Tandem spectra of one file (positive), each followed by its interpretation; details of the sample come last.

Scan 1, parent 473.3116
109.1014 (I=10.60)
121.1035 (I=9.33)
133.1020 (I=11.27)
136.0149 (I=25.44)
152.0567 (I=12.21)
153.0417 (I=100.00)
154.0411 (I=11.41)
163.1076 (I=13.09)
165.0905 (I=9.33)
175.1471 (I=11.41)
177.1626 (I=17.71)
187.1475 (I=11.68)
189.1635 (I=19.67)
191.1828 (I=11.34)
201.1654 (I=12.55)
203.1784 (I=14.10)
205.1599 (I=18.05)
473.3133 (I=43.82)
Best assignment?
By mass alone: 121.1035 C9H13+. Retention time: 9.7 min.

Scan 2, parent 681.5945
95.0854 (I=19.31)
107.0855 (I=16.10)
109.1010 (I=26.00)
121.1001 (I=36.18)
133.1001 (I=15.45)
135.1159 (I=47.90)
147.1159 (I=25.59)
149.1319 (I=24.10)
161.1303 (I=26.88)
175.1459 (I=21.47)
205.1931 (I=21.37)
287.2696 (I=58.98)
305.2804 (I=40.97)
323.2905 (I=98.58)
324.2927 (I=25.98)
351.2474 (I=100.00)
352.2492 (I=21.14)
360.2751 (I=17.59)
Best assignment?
Composition C42H81O6+; not identified further. Much of the strong signal is not assigned to this ion. Retention time: 10.6 min.

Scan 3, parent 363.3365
112.0755 (I=2.85)
121.0766 (I=2.95)
135.0882 (I=2.42)
137.1068 (I=2.72)
139.0747 (I=2.34)
149.1079 (I=80.96) [C9H13N2+]
150.1133 (I=8.01)
163.1222 (I=5.82) [C10H15N2+]
163.1444 (I=2.42)
164.1257 (I=2.95)
165.0912 (I=3.02)
275.1464 (I=2.39)
319.3092 (I=2.34)
345.3266 (I=100.00) [C23H41N2+ (H2O lost)]
346.3313 (I=31.18)
347.3311 (I=5.01)
361.3232 (I=3.05)
363.3372 (I=43.70) [precursor]
What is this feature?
C23H43N2O+; most likely C23H42N2O as [M+H]+. No structure assigned. This scan alone may not settle the call. Confidence 0.89. Retention time: 9.6 min.

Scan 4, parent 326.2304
91.0550 (I=21.33) [C7H7+]
93.0723 (I=36.40)
95.0866 (I=100.00) [C7H11+]
97.0658 (I=20.72) [C6H9O+]
105.0718 (I=41.43) [C8H9+]
107.0866 (I=74.12) [C8H11+]
109.1025 (I=57.23) [C8H13+]
121.1015 (I=53.17) [C9H13+]
133.1007 (I=28.44) [C10H13+ (C8H19NO4 lost)]
135.1177 (I=29.66) [C10H15+ (C8H17NO4 lost)]
147.1161 (I=25.00) [C11H15+ (C7H17NO4 lost)]
149.1309 (I=20.84)
163.1090 (I=20.96)
233.2271 (I=21.20) [C17H29+ (CH3NO4 lost)]
267.1639 (I=22.18)
280.3000 (I=26.22)
285.1755 (I=34.18)
310.3093 (I=45.70)
What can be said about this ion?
Ion formula probably C18H32NO4+. Confidence 0.55. Retention time: 9.3 min.

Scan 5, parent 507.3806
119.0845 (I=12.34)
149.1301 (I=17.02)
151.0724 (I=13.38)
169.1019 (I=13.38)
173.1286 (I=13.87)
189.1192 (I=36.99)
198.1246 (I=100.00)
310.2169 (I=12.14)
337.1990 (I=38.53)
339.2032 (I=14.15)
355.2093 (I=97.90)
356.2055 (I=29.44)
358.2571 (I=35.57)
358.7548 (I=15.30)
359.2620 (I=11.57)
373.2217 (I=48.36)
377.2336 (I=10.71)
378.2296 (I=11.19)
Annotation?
No confident match or formula. Retention time: 10.9 min.

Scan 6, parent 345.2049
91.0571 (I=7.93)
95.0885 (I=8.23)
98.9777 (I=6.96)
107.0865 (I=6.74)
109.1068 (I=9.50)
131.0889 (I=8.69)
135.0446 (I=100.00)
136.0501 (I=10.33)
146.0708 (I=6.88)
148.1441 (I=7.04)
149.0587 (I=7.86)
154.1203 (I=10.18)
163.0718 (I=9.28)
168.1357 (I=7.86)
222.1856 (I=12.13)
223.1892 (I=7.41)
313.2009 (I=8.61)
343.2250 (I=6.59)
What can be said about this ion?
By mass alone: 148.1441 C6H18N3O+, 107.0865 C8H11+. Retention time: 9.9 min.

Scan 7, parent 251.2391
91.0567 (I=39.14)
93.0712 (I=43.63) [C7H9+ (C10H22O lost)]
95.0879 (I=67.48)
97.0700 (I=17.42)
105.0714 (I=16.70) [C8H9+ (C9H22O lost)]
107.0868 (I=100.00) [C8H11+ (C9H20O lost)]
109.1029 (I=61.96) [C8H13+ (C9H18O lost)]
111.0793 (I=20.10) [C7H11O+ (C10H20 lost)]
111.1076 (I=13.46)
121.1024 (I=41.11) [C9H13+ (C8H18O lost)]
133.1020 (I=21.01) [C10H13+ (C7H18O lost)]
135.1179 (I=66.26) [C10H15+ (C7H16O lost)]
136.1216 (I=20.10)
147.1204 (I=17.59)
149.1335 (I=37.89) [C11H17+ (C6H14O lost)]
165.1638 (I=19.03) [C12H21+ (C5H10O lost)]
201.0053 (I=14.00)
233.2237 (I=32.50)
Identity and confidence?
Ion formula probably C17H31O+. Confidence 0.79. Retention time: 9.1 min.
Candidates for C17H30O [M+H]+, with the chance of each: 3-methylcyclohexadec-5-en-1-one, CC1CC=CCCCCCCCCCCC(=O)C1 (0.21); 10-ethoxy-1,5,10-trimethylcyclododeca-1,3-diene, CCOC1(C)CCCCC(C)C=CC=C(C)CC1 (0.14); CC1=C2C(C)C(C(C)C)CCC2(C)C(O)CC1C (0.03); not listed (0.62)

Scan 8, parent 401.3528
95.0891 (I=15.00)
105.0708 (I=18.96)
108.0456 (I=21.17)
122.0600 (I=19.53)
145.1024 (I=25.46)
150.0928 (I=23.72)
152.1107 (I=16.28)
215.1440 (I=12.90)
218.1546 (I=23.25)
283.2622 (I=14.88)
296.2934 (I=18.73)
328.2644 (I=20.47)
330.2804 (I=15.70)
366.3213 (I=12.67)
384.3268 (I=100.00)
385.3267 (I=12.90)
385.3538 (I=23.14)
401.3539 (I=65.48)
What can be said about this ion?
Tentative formulas, best first: C26H45N2O+ 0.89. If right, neutral C26H44N2O, [M+H]+. Under C26H45N2O+: assigned ions: 385.3267 C25H41N2O+, 384.3268 C26H42NO+, 330.2804 C22H36NO+, 328.2644 C22H34NO+, 296.2934 C19H38NO+, 218.1546 C14H20NO+, 215.1440 C15H19O+, 150.0928 C9H12NO+, 145.1024 C11H13+, 122.0600 C7H8NO+, 108.0456 C6H6NO+, 105.0708 C8H9+. Losses from the precursor: NH3 to 384.3268. Retention time: 9.4 min.

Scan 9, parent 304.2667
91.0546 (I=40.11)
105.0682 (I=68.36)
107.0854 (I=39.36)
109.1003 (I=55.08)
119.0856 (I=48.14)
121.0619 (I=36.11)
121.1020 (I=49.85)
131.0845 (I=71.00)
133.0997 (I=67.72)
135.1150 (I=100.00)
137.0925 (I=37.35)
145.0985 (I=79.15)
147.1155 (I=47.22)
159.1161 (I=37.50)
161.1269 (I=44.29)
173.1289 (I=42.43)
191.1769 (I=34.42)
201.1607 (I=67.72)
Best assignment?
Ion formula probably C20H34NO+. Much of the strong signal is not assigned to this ion. Retention time: 10.9 min.

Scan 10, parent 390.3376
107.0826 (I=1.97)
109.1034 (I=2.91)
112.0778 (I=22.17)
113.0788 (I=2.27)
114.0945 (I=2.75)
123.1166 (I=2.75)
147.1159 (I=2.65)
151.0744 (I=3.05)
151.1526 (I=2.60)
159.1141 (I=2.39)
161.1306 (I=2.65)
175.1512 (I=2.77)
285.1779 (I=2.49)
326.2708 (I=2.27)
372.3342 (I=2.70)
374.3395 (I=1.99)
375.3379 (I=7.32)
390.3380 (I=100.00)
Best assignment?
By mass alone: 112.0778 C6H10NO+, 109.1034 C8H13+. Retention time: 9.4 min.

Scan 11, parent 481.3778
132.0818 (I=4.96) [C9H10N+]
143.0736 (I=3.65)
144.0811 (I=100.00) [C10H10N+]
145.0845 (I=13.44)
156.0805 (I=9.74) [C11H10N+]
157.0855 (I=2.43)
160.0724 (I=2.01)
165.0931 (I=2.98)
174.0904 (I=8.19) [C11H12NO+]
185.1081 (I=2.62)
186.0914 (I=2.69)
203.1173 (I=21.68) [C12H15N2O+]
204.1170 (I=5.25)
231.1380 (I=2.08)
257.1400 (I=2.24)
313.2696 (I=4.34)
350.3071 (I=7.25) [C22H40NO2+ (C9H9N lost)]
481.3780 (I=5.52) [precursor]
Identity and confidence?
C31H49N2O2+; most likely C31H48N2O2 as [M+H]+. No structure assigned. Confidence 0.85. Retention time: 10.0 min.

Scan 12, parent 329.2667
91.0560 (I=12.18) [C7H7+]
93.0704 (I=17.92) [C7H9+]
95.0861 (I=100.00) [C7H11+]
96.0900 (I=10.01)
97.1020 (I=7.79) [C7H13+]
107.0857 (I=35.52) [C8H11+]
109.1012 (I=71.48) [C8H13+]
110.1051 (I=10.86)
121.1010 (I=43.77) [C9H13+]
123.1175 (I=20.54) [C9H15+]
135.1168 (I=56.49) [C10H15+ (C9H22O4 lost)]
137.1322 (I=7.91) [C10H17+ (C9H20O4 lost)]
149.1323 (I=14.98) [C11H17+ (C8H20O4 lost)]
163.1458 (I=8.41)
233.2250 (I=15.86) [C17H29+ (C2H8O4 lost)]
251.2360 (I=16.13) [C17H31O+ (C2H6O3 lost)]
327.2277 (I=10.53)
327.3817 (I=7.84)
Best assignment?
Tentatively 1,2-dihydroxyheptadec-16-en-4-yl acetate, C=CCCCCCCCCCCCC(CC(O)CO)OC(C)=O or a related isomer (C19H36O4, [M+H]+). Class: Fatty Acyls. Confidence 0.68. Retention time: 10.3 min.
Candidates for C19H36O4 [M+H]+, with the chance of each: Avocadene 1-acetate, C=CCCCCCCCCCCCC(O)CC(O)COC(C)=O (0.30); 1,5-dihydroxyheptadec-16-en-3-yl acetate, C=CCCCCCCCCCCC(O)CC(CCO)OC(C)=O (0.11); 1,2-dihydroxyheptadec-16-en-4-yl acetate, C=CCCCCCCCCCCCC(CC(O)CO)OC(C)=O (0.07); [(3R,5R)-1,3-dihydroxyheptadec-16-en-5-yl] acetate, C=CCCCCCCCCCCC(CC(O)CCO)OC(C)=O (0.07); 3,5-dihydroxyheptadec-16-enyl acetate, C=CCCCCCCCCCCC(O)CC(O)CCOC(C)=O (0.04); not listed (0.41)

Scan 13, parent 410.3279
98.9735 (I=9.50)
104.0696 (I=8.23) [C4H10NO2+]
130.0631 (I=9.50)
132.0670 (I=100.00) [C5H10NO3+]
133.0693 (I=8.95)
135.1180 (I=8.39) [C10H15+]
147.1171 (I=13.42) [C11H15+]
149.1018 (I=8.62)
160.1027 (I=11.10)
163.1161 (I=8.23)
193.1201 (I=12.94)
216.9882 (I=6.79)
267.1642 (I=8.78)
364.3163 (I=7.11)
365.2129 (I=7.67)
365.3184 (I=9.58)
392.3410 (I=8.62)
408.3510 (I=31.71)
What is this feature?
Ion formula probably C24H44NO4+. Confidence 0.76. Retention time: 9.0 min.

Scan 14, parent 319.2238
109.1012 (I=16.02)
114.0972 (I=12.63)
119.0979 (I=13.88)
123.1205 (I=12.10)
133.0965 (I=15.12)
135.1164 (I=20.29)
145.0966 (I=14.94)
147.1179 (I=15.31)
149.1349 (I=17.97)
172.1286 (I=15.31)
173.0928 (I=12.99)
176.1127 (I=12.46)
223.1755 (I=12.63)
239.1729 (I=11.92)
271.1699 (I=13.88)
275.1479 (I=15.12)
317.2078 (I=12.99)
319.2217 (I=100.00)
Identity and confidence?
Composition C18H32NaO3+; not identified further. Another ion of the same compound would help confirm this. Retention time: 10.0 min.

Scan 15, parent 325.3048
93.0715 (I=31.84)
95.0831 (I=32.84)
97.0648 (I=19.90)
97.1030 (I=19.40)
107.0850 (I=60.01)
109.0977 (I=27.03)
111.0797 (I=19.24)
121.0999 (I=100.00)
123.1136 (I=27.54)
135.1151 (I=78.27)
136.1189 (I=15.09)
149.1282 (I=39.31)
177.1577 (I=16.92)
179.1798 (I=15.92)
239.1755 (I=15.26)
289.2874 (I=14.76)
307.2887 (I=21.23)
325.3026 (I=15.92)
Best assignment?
By mass alone: 97.1030 C7H13+, 93.0715 C7H9+. Retention time: 11.4 min.

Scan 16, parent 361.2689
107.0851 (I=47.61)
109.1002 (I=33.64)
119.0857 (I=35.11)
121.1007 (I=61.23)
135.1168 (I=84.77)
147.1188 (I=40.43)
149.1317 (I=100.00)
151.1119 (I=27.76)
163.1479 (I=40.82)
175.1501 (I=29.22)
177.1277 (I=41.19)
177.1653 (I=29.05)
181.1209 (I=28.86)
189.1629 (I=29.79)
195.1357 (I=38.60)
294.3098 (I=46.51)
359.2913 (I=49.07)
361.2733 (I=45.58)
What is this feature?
Tentative formulas, best first: C18H37N2O5+ 0.17. Retention time: 10.2 min.

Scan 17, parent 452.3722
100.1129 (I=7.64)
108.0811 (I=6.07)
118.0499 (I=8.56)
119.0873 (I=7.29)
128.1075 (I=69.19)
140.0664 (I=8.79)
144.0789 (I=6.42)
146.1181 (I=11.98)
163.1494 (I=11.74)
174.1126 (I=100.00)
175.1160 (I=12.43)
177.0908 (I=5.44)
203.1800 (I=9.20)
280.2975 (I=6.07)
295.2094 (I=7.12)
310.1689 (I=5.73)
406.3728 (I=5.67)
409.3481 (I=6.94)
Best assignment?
Tentative formulas, best first: C27H50NO4+ 0.33. By mass alone: 163.1494 C12H19+, 118.0499 C4H8NO3+, 100.1129 C6H14N+. Retention time: 9.8 min.

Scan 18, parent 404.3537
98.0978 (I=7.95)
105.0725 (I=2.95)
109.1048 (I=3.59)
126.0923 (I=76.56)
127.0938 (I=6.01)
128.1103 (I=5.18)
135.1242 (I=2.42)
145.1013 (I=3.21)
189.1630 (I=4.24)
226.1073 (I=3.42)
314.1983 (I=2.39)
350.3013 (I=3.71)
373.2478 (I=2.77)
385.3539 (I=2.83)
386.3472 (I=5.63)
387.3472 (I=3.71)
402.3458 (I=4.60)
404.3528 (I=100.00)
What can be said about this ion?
Tentative formulas, best first: C26H46NO2+ 0.69. If right, neutral C26H45NO2, [M+H]+. Under C26H46NO2+: assigned ions: 386.3472 C26H44NO+, 189.1630 C14H21+, 145.1013 C11H13+, 126.0923 C7H12NO+, 98.0978 C6H12N+. Retention time: 9.5 min.

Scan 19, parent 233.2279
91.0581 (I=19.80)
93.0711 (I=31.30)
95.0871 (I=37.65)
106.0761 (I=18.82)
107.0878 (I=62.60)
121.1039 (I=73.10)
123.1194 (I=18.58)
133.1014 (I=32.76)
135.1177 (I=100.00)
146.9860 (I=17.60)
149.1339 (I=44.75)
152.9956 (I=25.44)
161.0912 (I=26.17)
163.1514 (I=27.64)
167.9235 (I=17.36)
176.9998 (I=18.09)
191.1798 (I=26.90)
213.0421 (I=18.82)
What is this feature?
Ion formula probably C17H29+. This scan alone may not settle the call. Much of the strong signal is not assigned to this ion. Retention time: 9.1 min.

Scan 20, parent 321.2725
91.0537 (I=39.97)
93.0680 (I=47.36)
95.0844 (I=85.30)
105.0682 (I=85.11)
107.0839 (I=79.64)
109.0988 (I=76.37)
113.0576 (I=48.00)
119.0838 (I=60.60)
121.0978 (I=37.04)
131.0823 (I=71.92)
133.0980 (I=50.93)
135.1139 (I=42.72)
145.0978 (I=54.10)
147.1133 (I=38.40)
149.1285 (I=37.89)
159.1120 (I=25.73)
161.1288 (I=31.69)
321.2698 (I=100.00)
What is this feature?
Unknown. Retention time: 11.2 min.

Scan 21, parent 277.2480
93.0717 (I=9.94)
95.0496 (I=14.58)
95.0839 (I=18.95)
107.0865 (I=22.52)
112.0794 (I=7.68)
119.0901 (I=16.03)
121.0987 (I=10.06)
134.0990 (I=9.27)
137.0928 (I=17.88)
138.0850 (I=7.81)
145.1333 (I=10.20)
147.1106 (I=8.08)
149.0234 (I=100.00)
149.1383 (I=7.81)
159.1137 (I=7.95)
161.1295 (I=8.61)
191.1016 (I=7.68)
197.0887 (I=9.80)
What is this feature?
Unassigned. Retention time: 10.9 min.

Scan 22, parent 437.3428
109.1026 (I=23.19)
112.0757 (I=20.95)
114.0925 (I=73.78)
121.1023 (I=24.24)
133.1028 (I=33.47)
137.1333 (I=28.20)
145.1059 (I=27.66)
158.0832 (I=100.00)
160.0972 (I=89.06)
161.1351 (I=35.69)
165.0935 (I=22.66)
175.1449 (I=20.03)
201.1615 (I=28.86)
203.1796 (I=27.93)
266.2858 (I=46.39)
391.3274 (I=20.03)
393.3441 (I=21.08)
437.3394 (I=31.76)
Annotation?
Composition C30H45O2+; not identified further. This scan alone may not settle the call. Much of the strong signal is not assigned to this ion. Retention time: 9.6 min.

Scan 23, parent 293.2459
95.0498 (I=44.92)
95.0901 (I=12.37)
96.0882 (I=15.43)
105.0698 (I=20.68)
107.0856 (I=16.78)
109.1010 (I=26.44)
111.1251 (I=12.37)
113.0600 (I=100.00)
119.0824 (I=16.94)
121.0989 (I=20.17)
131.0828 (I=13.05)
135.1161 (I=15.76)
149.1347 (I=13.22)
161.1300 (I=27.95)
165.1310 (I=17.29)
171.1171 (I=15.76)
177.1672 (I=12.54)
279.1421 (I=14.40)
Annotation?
Tentative formulas, best first: C19H33O2+ 0.20. Retention time: 10.2 min.

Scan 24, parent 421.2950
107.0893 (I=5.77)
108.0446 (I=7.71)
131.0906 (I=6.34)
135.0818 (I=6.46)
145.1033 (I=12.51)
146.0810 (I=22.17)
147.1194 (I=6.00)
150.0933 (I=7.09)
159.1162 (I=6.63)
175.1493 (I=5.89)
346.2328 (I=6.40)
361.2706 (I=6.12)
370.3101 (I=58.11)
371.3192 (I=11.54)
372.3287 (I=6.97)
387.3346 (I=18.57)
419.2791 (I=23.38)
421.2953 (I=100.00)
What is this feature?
Losses from the precursor: C2H4O2 to 361.2706. By mass alone: 146.0810 C6H12NO3+. Retention time: 9.2 min.

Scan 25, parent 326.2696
91.0557 (I=52.25) [C7H7+]
93.0706 (I=42.50) [C7H9+]
95.0873 (I=58.11) [C7H11+]
105.0706 (I=85.21) [C8H9+]
107.0858 (I=62.74) [C8H11+]
109.1012 (I=30.76) [C8H13+]
119.0852 (I=26.12) [C9H11+]
121.1029 (I=70.85) [C9H13+]
123.1221 (I=26.12)
133.0975 (I=36.43)
135.1192 (I=100.00) [C10H15+ (C9H21NO3 lost)]
147.1195 (I=29.57)
162.1045 (I=25.10)
172.1110 (I=38.06) [C12H14N+ (C7H22O3 lost)]
201.1119 (I=27.73)
267.1646 (I=64.16)
310.3108 (I=41.70)
324.3039 (I=30.15)
Identity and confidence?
Ion formula probably C19H36NO3+. Confidence 0.85. Retention time: 9.3 min.

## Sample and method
Sample origin: Homo sapiens
MS platform: maXis
Study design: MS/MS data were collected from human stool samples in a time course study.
Method: maXis instrument, MS/MS
Material: stool
Dataset: Human Stool Study from Human Stool
Tags: Human, Time Course, Stool
MassIVE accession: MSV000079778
